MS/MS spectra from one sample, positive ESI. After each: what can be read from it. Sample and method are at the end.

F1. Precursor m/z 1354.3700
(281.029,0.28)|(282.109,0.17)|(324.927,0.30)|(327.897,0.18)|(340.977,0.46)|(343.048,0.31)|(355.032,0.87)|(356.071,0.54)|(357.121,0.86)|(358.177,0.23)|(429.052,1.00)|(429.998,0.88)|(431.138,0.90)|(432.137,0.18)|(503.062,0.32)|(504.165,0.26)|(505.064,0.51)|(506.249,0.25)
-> Reads as siloxane background ion. A better scan would help confirm this. Elutes at 26.3 min.

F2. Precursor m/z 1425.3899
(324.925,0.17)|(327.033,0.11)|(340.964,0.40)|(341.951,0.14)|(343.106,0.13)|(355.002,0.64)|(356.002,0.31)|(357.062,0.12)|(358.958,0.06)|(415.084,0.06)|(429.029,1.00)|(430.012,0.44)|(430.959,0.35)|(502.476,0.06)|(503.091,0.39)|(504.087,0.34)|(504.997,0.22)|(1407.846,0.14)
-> Reads as siloxane background ion. A better scan would help confirm this. Elutes at 26.7 min.

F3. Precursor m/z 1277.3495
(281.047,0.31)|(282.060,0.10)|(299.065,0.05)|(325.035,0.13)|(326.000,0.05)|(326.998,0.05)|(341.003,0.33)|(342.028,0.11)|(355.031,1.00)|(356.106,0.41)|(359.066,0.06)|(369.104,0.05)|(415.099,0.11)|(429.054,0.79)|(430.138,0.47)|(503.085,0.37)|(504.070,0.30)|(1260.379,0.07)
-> Reads as siloxane background ion. A better scan would help confirm this. Elutes at 26.0 min.

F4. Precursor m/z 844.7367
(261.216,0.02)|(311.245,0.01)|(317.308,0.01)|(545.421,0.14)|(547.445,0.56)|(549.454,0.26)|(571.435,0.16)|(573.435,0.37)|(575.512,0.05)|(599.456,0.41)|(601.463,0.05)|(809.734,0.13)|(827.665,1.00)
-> Best ion formula, uncertain: C53H98NO6+. Some main peaks are unassigned, so the spectrum may be mixed. Elutes at 26.7 min.

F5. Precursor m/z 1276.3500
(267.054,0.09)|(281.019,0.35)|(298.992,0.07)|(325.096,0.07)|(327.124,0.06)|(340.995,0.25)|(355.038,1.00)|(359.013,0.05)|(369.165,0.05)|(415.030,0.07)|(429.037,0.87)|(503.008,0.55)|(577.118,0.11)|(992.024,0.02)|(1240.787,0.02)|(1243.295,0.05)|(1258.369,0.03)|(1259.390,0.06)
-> Reads as siloxane background ion. A better scan would help confirm this. Elutes at 26.2 min.

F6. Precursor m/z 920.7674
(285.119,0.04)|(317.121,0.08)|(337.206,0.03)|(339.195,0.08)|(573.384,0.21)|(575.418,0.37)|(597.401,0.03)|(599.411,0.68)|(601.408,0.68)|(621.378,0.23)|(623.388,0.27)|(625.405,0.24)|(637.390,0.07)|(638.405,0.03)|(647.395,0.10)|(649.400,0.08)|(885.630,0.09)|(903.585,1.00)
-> Best ion formula, uncertain: C59H102NO6+. Some main peaks are unassigned, so the spectrum may be mixed. Elutes at 26.7 min.

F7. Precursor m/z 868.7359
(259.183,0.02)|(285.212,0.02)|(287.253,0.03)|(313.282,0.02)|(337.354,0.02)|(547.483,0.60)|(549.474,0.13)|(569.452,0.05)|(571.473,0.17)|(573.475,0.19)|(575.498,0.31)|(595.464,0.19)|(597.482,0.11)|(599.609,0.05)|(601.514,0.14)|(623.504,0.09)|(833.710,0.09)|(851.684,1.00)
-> The ion is C55H98NO6+. Elutes at 26.5 min.

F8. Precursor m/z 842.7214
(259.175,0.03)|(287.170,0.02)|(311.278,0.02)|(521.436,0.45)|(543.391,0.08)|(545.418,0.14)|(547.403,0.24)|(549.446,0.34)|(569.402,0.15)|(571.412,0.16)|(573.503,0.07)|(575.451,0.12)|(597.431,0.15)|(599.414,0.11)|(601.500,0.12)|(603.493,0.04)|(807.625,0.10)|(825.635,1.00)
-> The ion is C53H96NO6+. A better scan would help confirm this. Some main peaks are unassigned, so the spectrum may be mixed. Elutes at 26.4 min.

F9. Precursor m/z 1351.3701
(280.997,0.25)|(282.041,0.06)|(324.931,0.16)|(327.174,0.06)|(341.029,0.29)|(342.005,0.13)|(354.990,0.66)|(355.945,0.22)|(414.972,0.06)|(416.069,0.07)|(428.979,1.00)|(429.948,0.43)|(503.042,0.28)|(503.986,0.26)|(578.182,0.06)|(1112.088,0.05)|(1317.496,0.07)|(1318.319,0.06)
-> Reads as siloxane background ion. A better scan would help confirm this. Elutes at 26.5 min.

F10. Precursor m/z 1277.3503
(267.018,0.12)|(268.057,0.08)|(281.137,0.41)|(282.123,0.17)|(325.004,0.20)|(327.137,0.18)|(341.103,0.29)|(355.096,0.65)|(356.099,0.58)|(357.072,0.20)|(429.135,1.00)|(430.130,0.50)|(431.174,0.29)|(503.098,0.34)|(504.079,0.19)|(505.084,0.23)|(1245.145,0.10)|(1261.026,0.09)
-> Reads as siloxane background ion. A better scan would help confirm this. Elutes at 26.2 min.

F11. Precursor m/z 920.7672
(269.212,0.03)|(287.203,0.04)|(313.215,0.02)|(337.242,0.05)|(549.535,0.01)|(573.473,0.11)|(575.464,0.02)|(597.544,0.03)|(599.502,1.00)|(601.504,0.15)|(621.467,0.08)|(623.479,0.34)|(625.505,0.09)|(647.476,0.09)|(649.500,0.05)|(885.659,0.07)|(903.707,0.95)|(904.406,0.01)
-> C59H102NO6+; most likely C59H98O6 as [M+NH4]+. No structure assigned. Some main peaks are unassigned, so the spectrum may be mixed. Elutes at 26.6 min.

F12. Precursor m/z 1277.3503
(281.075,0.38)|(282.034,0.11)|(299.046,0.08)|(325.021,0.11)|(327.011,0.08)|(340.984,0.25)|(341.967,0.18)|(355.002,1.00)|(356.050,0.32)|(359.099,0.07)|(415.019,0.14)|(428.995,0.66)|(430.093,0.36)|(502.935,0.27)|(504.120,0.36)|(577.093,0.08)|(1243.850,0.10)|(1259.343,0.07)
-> Reads as siloxane background ion. A better scan would help confirm this. Elutes at 26.2 min.

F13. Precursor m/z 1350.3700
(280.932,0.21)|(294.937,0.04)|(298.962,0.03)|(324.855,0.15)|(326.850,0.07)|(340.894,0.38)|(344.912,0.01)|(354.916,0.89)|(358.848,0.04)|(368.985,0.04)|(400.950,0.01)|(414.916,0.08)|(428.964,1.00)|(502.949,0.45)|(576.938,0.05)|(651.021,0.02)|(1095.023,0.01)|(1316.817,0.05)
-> Reads as siloxane background ion. A better scan would help confirm this. Elutes at 26.3 min.

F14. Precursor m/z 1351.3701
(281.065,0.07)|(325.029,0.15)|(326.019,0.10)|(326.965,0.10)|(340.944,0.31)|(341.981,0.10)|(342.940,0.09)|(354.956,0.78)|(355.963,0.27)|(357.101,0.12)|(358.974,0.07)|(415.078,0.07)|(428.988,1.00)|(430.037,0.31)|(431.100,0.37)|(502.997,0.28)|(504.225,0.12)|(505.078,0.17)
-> Reads as siloxane background ion. A better scan would help confirm this. Elutes at 26.5 min.

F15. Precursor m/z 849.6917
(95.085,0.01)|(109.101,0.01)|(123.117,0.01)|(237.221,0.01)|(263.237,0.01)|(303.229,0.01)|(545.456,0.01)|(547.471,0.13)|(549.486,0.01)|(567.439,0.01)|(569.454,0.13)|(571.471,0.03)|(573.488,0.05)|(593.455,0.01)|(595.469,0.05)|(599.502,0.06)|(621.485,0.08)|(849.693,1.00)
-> Best ion formula, uncertain: C53H94NaO6+. Elutes at 26.7 min.
Annotated peaks: 95.085 = C7H11+; 109.101 = C8H13+; 123.117 = C9H15+; 237.221 = C16H29O+; 263.237 = C18H31O+; 303.229 = C18H32NaO2+; 545.456 = C35H61O4+; 547.471 = C35H63O4+; 571.471 = C37H63O4+; 573.488 = C37H65O4+; 593.455 = C37H62NaO4+; 595.469 = C37H64NaO4+; 599.502 = C39H67O4+; 621.485 = C39H66NaO4+; 849.693 = C53H94NaO6+ precursor

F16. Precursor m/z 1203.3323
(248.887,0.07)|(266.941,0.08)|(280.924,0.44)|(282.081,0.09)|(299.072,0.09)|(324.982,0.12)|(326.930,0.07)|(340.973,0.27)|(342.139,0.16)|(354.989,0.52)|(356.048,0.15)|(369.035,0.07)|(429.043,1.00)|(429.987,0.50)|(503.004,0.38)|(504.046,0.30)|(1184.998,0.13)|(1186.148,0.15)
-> Reads as siloxane background ion. A better scan would help confirm this. Elutes at 25.9 min.

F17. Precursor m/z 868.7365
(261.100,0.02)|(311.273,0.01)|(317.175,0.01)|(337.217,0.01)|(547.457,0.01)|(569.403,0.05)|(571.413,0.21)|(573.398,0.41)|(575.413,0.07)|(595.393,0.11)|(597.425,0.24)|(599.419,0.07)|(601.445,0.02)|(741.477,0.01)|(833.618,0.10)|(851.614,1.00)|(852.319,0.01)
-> Best ion formula, uncertain: C55H98NO6+. A better scan would help confirm this. Some main peaks are unassigned, so the spectrum may be mixed. Elutes at 26.4 min.

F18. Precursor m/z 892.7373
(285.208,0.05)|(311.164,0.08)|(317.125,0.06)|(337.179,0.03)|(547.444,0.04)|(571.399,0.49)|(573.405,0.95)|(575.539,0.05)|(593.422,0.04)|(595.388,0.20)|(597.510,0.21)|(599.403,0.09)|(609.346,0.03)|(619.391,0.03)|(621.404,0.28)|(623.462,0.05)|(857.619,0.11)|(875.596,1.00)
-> The ion is C57H98NO6+. A better scan would help confirm this. Elutes at 26.1 min.

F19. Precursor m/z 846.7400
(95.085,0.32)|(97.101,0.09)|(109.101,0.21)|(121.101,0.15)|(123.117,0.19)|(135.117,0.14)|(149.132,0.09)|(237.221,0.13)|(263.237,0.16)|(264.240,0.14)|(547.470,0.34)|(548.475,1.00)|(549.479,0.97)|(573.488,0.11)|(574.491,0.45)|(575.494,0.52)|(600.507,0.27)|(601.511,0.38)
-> By mass alone: 149.132 C11H17+, 135.117 C10H15+, 123.117 C9H15+, 121.101 C9H13+, 109.101 C8H13+, 97.101 C7H13+, 95.085 C7H11+. No formula scored well. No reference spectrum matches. Elutes at 26.6 min.

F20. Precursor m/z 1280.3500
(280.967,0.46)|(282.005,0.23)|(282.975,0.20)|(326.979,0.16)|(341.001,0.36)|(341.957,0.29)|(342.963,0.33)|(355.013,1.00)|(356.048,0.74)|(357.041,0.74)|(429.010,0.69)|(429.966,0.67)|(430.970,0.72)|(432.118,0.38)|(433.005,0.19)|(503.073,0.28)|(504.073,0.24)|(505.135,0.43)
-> Reads as siloxane background ion. A better scan would help confirm this. Elutes at 26.0 min.

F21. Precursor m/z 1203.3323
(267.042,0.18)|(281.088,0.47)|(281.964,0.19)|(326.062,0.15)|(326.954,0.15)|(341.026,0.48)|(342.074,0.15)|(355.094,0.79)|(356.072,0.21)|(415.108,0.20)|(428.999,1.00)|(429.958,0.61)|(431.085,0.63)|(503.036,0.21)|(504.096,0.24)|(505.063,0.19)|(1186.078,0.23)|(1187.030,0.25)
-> Reads as siloxane background ion. A better scan would help confirm this. Elutes at 25.9 min.

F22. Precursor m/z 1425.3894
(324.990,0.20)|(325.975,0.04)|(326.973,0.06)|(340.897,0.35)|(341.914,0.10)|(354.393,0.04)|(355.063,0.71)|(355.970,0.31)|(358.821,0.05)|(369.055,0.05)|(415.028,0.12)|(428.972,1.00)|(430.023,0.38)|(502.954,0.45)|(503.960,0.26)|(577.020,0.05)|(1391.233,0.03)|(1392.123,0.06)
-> Reads as siloxane background ion. A better scan would help confirm this. Elutes at 26.6 min.

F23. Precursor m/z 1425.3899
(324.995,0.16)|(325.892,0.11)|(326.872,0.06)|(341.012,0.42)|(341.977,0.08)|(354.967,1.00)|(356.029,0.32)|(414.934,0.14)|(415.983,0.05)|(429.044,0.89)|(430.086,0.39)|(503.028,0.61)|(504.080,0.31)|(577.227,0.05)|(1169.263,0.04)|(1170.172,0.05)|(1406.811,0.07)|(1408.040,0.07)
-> Reads as siloxane background ion. A better scan would help confirm this. Elutes at 26.7 min.

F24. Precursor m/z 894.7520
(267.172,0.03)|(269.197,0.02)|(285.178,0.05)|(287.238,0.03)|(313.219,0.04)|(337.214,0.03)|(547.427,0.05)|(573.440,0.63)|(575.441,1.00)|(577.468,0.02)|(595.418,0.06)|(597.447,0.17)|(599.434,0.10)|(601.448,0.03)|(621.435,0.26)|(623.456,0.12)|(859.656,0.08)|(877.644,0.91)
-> Best ion formula, uncertain: C57H100NO6+. Some main peaks are unassigned, so the spectrum may be mixed. Elutes at 26.6 min.

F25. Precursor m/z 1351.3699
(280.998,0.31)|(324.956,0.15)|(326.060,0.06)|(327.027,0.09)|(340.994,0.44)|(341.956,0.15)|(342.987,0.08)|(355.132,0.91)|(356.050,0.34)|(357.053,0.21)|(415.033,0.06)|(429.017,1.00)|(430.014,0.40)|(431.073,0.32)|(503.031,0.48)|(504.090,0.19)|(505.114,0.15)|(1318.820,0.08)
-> Reads as siloxane background ion. A better scan would help confirm this. Elutes at 26.3 min.

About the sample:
Source: Homo sapiens
Instrument: LTQ Velos ETD
Sample metadata: clinical group: undiagnosed disease network participant (proband or relative); method: LC-MS/MS lipidomics, positive mode; material: blood plasma
Data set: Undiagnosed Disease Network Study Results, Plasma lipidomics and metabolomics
